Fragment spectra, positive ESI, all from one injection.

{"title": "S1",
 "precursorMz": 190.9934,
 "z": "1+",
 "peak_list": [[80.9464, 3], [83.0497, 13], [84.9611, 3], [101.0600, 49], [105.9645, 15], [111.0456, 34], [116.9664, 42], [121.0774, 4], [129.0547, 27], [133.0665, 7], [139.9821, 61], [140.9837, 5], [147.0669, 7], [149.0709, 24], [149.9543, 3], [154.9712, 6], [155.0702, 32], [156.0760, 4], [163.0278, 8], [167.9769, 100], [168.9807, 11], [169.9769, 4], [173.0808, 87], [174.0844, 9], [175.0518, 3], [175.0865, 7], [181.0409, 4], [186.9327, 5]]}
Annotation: Reads as inorganic or metal-containing ion. A better scan would help confirm this. Estimated probability 0.78. Eluted at 1.3 min.

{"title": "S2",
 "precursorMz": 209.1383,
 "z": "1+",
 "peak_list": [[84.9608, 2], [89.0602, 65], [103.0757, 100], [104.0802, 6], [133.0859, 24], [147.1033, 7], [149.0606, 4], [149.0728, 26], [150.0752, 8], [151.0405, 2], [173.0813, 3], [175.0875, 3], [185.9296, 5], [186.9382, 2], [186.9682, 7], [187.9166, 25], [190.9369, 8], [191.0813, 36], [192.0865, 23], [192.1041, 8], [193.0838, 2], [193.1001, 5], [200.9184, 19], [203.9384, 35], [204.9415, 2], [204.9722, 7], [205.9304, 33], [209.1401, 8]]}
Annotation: [M+H]+ of C9H20O5; a weak lead is COCCOCCOCCOCCO or something close to it. Eluted at 1.4 min.

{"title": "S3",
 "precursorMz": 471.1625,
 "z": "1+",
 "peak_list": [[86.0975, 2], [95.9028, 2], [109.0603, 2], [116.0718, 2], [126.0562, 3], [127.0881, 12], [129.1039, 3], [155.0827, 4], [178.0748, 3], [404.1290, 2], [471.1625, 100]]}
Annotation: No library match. No confident formula. Low-mass fragments fit 127.0881 C6H11N2O+, 126.0562 C6H8NO2+, 116.0718 C5H10NO2+, 86.0975 C5H12N+. Possible markers: 86.0975 (leucine or isoleucine immonium). Eluted at 1.4 min.

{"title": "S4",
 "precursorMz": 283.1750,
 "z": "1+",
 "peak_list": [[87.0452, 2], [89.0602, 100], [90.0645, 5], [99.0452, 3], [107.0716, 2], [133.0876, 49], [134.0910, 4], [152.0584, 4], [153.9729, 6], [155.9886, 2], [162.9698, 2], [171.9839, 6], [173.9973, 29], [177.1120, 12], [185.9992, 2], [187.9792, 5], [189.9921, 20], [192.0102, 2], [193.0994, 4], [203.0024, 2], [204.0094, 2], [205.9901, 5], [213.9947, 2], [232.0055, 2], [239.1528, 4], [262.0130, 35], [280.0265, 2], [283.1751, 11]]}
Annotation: Tentatively Hexaethylene glycol, OCCOCCOCCOCCOCCOCCO (C12H26O7, [M+H]+). Much of the strong signal is not assigned to this ion. Eluted at 1.4 min.

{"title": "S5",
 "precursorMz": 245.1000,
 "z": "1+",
 "peak_list": [[83.0504, 1], [85.0290, 3, "C4H5O2+"], [100.0767, 1], [111.0453, 1, "C6H7O2+"], [112.0521, 1], [114.0916, 22, "C6H12NO+"], [115.0960, 1], [124.0881, 1], [155.0705, 3], [156.9946, 3], [158.1177, 5], [173.0830, 1], [175.0052, 5], [185.0148, 1], [187.0968, 1], [188.0729, 1], [203.0224, 4], [214.0620, 5], [218.9984, 2], [221.0365, 1], [228.0773, 1], [245.0998, 100, "C10H14N4NaO2+ (precursor)"]]}
Annotation: Tentative composition C10H14N4NaO2+. A better scan would help confirm this. Estimated probability 0.69. Eluted at 1.4 min.

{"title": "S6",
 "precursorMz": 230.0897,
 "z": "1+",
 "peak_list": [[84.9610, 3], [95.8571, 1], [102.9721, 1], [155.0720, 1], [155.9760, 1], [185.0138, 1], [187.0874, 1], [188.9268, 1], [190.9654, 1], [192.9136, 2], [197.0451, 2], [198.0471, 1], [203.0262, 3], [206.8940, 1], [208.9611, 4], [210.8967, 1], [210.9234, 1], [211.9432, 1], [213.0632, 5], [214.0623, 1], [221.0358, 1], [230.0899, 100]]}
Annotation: The ion is C10H13N3NaO2+. Another ion of the same compound would help confirm this. Eluted at 1.4 min.

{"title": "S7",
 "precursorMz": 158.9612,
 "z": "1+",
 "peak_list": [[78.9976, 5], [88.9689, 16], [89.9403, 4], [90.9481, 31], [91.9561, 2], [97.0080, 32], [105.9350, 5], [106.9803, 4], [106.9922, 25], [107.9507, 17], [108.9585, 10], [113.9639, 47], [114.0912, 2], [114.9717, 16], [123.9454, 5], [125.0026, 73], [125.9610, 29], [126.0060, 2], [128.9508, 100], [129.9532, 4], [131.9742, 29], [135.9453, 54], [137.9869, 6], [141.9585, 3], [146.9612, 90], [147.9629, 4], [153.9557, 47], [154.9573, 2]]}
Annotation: Reads as inorganic or metal-containing ion. Estimated probability 0.80. Eluted at 1.4 min.

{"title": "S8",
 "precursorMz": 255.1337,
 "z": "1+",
 "peak_list": [[89.0602, 19, "C4H9O2+"], [91.0556, 2], [103.0769, 2], [106.0666, 2], [107.0719, 20], [110.0715, 11], [119.0506, 2], [121.0777, 4], [124.0702, 4], [134.0481, 1], [136.0775, 17], [138.0679, 7], [140.0702, 2], [149.0710, 100, "C8H9N2O+"], [150.0745, 10], [165.0545, 3], [167.0814, 4, "C8H11N2O2+"], [182.0810, 4, "C9H12NO3+"], [193.0971, 38, "C10H13N2O2+"], [194.1006, 5], [195.1407, 2], [202.1113, 2], [213.9227, 3], [234.1144, 2]]}
Annotation: [M+H]+ of C12H18N2O4; a weak lead is Cc1ccc(NC(=O)OCCOCCO)cc1N or something close to it. Likely class: Benzene and substituted derivatives. Estimated probability 0.51. Eluted at 1.4 min.
Possible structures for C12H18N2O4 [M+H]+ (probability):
Cc1ccc(NC(=O)OCCOCCO)cc1N (0.39)
Cc1ccc(N)cc1NC(=O)OCCOCCO (0.21)
Cc1c(N)cccc1NC(=O)OCCOCCO (0.15)
none of these (0.25)

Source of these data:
Source: Homo sapiens
Mass spectrometer: Q Exactive
Study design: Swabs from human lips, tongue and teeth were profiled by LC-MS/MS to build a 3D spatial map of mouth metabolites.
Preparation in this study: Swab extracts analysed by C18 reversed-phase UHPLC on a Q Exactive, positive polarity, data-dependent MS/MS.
Method: C18 RP-UHPLC, Q Exactive, positive mode
Material: mouth swab
Study: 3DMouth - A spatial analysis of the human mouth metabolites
Tags: Human, Swab, Mouth, Teeth
